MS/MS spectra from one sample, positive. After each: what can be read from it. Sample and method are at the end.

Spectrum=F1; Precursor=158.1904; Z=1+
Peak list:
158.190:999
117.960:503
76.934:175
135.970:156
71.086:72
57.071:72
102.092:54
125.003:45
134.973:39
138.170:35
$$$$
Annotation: Ion formula probably C10H24N+. Retention 2.1 min.

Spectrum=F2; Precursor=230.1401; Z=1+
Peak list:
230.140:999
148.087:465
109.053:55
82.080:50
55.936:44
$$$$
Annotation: Ion C12H16N5+, likely [M+H]+ of C12H15N5; structure open. (p = 0.83). Retention 1.9 min.

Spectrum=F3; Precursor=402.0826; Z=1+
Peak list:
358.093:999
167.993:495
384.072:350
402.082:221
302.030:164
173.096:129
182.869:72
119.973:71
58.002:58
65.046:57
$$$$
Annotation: Ranked ion formulas (unconfirmed): C19H16NO9+ (71% of fragment height). Under C19H16NO9+: main product ions: 384.072 C19H14NO8+, 358.093 C18H16NO7+. Precursor loses H2O to 384.072, CO2 to 358.093. Retention 2.1 min.

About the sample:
Acquired on: Q Exactive
Study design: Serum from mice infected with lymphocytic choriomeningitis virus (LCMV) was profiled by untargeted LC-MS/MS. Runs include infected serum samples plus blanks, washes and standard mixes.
Sample metadata: run type: blank; method: C18 RP UHPLC, Q Exactive, positive mode
Title: Lab Serum Samples 11122019
